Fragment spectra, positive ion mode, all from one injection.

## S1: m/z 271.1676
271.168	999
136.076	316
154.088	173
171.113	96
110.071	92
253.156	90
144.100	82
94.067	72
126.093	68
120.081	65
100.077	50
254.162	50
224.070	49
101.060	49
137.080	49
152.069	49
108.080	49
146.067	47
Mass differences fit H2O to 253.156. No formula scored well. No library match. Retention time: 161 s.

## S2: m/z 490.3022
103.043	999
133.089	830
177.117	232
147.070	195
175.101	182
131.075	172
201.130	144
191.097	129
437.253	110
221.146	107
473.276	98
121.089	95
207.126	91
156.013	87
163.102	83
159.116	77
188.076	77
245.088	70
Candidate ion formulas, none certain: C28H44NO4S+, score 0.10. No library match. Retention time: 221 s.

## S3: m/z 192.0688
146.062	999	C6H12NOS+ (loss of CH2O2)
128.052	848	C6H10NS+ (loss of CH2O2 + H2O)
132.047	222	C5H10NOS+ (loss of C2H4O2)
147.066	86
129.051	78
91.056	76	C4H11S+ (loss of C3H3NO3)
104.053	44	C4H10NS+ (loss of C3H4O3)
Tentatively N-acetyl-dl-methionine, CSCCC(NC(C)=O)C(=O)O (C7H13NO3S, [M+H]+). (p = 0.51). Retention time: 185 s.
Possible structures for C7H13NO3S [M+H]+ (probability): N-acetyl-dl-methionine, CSCCC(NC(C)=O)C(=O)O: 51% | CC(=O)CNC(CCS)C(=O)O: 5% | not listed: 44%

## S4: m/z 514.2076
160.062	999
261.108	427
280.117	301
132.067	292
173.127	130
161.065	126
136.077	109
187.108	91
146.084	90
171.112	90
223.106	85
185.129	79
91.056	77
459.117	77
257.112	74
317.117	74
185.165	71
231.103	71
No formula scored well. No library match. Retention time: 159 s.

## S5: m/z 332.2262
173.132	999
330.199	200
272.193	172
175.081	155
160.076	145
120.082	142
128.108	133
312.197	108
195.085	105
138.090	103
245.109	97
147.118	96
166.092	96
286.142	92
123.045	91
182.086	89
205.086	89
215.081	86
Candidate ion formulas, none certain: C17H34NO3S+, score 0.20. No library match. Retention time: 212 s.

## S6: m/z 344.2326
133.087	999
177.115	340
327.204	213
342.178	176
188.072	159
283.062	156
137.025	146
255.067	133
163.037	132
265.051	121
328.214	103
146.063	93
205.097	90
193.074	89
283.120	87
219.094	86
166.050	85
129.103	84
Mass differences fit NH3 to 327.204. Candidate ion formulas, none certain: C20H30N3O2+, score 0.75. If right, neutral C20H29N3O2, [M+H]+. Assuming C20H30N3O2+: assigned ions: 327.204 C20H27N2O2+, 205.097 C11H13N2O2+, 188.072 C11H10NO2+, 129.103 C6H13N2O+. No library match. Retention time: 170 s.

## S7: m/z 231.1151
158.098	999	C11H12N+ (loss of C2H3NO2)
143.074	774
168.082	392	C12H10N+ (loss of CH5NO2)
130.067	293	C9H8N+ indolylmethyl (quinolinium)
156.082	168	C11H10N+ (loss of C2H5NO2)
154.067	165	C11H8N+ (loss of C2H7NO2)
146.061	160	C9H8NO+ (loss of C4H7NO)
144.080	155
159.102	136
169.087	123
157.089	120
167.075	114
118.067	89	C8H8N+ (loss of C5H7NO2)
188.072	57	C11H10NO2+ (loss of C2H5N)
155.072	49
131.072	46
214.089	40
Likely Tetrahydroharman-3-carboxylic acid, CC1NC(C(=O)O)Cc2c1[nH]c1ccccc21 (C13H14N2O2, [M+H]+). (p = 0.86). Retention time: 165 s.
Possible structures for C13H14N2O2 [M+H]+ (probability): Tetrahydroharman-3-carboxylic acid, CC1NC(C(=O)O)Cc2c1[nH]c1ccccc21: 86% | not listed: 14%

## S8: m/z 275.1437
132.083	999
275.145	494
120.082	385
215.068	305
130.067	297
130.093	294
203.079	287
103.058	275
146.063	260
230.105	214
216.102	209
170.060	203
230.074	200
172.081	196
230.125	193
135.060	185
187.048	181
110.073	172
No formula scored well. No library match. Retention time: 173 s.

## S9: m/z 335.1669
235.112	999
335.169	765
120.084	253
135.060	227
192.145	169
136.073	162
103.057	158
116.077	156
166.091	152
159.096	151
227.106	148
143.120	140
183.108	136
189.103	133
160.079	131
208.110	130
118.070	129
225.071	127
By mass alone: 143.120 C7H15N2O+. No formula scored well. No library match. Retention time: 189 s.

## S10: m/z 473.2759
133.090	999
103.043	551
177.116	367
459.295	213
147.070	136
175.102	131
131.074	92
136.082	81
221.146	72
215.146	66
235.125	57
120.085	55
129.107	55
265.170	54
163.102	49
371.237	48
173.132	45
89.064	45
Tentative composition C21H45O9S+. The call may need more than this one scan. Some main peaks are unassigned, so the spectrum may be mixed. Retention time: 221 s.

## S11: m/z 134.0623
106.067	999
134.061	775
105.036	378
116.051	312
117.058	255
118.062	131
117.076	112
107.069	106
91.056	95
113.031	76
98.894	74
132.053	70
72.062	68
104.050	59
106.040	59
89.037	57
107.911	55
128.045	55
Mass differences fit H2O to 116.051, CO to 106.067. Candidate ion formulas, none certain: C5H12NOS+, score 0.11. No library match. Retention time: 180 s.

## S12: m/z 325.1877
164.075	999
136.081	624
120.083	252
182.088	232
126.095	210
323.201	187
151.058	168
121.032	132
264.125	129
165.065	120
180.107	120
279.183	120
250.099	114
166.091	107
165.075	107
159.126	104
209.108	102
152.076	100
Mass differences fit CH2O2 to 279.183. No formula scored well. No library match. Retention time: 232 s.

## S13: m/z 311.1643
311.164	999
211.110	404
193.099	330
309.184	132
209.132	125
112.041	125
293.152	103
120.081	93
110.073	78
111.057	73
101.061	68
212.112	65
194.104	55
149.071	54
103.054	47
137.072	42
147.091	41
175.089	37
Mass differences fit H2O to 293.152. By mass alone: 112.041 C5H6NO2+, 111.057 C5H7N2O+. No formula scored well. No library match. Retention time: 177 s.

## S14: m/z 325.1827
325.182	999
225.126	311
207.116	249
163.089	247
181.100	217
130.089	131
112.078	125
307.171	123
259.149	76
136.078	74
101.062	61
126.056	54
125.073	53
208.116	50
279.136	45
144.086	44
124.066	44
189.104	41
Mass differences fit H2O to 307.171. No formula scored well. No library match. Retention time: 186 s.

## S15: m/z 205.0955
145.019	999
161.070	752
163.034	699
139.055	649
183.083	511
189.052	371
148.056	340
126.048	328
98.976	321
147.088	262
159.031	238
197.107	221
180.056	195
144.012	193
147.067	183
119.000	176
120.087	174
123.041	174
No formula scored well. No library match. Retention time: 193 s.

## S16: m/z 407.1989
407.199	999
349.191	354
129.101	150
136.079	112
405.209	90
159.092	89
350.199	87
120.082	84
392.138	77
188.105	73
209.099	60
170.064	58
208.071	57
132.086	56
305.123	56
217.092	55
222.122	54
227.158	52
Candidate ion formulas, none certain: C21H31N2O4S+, score 0.11. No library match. Retention time: 198 s.

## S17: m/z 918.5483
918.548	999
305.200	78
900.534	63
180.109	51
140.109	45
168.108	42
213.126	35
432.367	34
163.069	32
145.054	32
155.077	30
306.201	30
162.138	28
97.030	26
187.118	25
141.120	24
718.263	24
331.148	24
Mass differences fit H2O to 900.534. By mass alone: 140.109 C8H14NO+, 97.030 C5H5O2+. No formula scored well. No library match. Retention time: 281 s.

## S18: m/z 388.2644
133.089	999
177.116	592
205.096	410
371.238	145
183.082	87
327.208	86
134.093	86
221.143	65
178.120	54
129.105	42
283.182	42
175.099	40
Mass differences fit NH3 to 371.238. Candidate ion formulas, none certain: C19H38N3O3S+, score 0.28. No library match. Retention time: 190 s.

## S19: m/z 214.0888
168.083	999	C12H10N+ (loss of CH2O2)
167.074	359
154.067	271	C11H8N+ (loss of C2H4O2)
169.084	229
170.059	129	C11H8NO+ (loss of C2H4O)
172.082	116
141.071	111	C11H9+ (loss of C2H3NO2)
178.102	104
140.046	90
144.085	86
125.024	80
65.968	73
146.070	71
115.037	69
149.083	68
137.111	65
153.054	65
156.075	64
Tentative composition C13H12NO2+. This ion alone may not settle the call. (p = 0.64). Retention time: 169 s.

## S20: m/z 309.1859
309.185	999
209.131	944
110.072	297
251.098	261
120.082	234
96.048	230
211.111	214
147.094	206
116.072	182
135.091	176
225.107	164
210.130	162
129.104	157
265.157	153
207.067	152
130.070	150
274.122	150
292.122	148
By mass alone: 129.104 C6H13N2O+, 116.072 C5H10NO2+. No formula scored well. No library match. Retention time: 183 s.

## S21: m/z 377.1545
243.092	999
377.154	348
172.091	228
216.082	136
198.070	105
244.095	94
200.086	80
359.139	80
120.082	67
Candidate ion formulas, none certain: C19H25N2O4S+, score 0.09. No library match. Retention time: 196 s.

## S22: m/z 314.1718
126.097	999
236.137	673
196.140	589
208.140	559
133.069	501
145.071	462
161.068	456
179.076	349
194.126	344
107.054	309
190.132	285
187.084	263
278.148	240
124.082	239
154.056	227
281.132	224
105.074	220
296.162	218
Mass differences fit H2O to 296.162. No formula scored well. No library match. Retention time: 269 s.

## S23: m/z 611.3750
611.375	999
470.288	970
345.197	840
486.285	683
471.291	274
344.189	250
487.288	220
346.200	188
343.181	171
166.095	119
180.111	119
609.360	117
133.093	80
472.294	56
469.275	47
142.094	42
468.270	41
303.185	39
No formula scored well. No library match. Retention time: 288 s.

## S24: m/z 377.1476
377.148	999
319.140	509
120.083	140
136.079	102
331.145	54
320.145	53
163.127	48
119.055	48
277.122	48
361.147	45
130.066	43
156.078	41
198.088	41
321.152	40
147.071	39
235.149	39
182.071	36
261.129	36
Mass differences fit CH2O2 to 331.145. Candidate ion formulas, none certain: C14H25N4O6S+, score 0.12. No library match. Retention time: 175 s.

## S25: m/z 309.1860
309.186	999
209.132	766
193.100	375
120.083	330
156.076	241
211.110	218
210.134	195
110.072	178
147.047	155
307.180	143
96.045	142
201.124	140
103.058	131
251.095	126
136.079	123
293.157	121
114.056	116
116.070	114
By mass alone: 116.070 C5H10NO2+. No formula scored well. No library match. Retention time: 182 s.

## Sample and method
Sample origin: Homo sapiens
Instrument: maXis
Study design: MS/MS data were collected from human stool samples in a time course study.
Material: stool
Method: maXis instrument, MS/MS
Dataset: Human Stool Study from Human Stool
MassIVE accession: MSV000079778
